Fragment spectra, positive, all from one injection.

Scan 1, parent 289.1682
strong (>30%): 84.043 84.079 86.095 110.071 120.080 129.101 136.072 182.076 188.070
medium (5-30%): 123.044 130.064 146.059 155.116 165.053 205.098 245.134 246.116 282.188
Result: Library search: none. No confident formula. Fragments with one fitting formula: 86.095 C5H12N+, 84.079 C5H10N+. Observed at 1.2 min.

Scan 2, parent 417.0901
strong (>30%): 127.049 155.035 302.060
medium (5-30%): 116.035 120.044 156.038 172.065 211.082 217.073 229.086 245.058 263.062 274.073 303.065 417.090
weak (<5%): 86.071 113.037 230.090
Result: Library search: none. No confident formula. Observed at 2.5 min.

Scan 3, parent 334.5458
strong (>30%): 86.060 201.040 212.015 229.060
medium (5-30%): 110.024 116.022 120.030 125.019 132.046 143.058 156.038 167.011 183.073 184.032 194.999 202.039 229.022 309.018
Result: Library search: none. No confident formula. Fragments with one fitting formula: 110.024 C5H4NO2+, 86.060 C4H8NO+. Observed at 2.6 min.

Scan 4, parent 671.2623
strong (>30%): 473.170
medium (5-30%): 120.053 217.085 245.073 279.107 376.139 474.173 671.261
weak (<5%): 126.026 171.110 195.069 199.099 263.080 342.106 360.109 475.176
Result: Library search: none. No confident formula. Observed at 2.8 min.

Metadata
Source given for the study: Escherichia coli
Mass spectrometer: maXis 4G
Run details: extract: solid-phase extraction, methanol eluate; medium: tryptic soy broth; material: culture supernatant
Project: AMG Bloom Attack
Tags: bacteria, cultures, bloom
MassIVE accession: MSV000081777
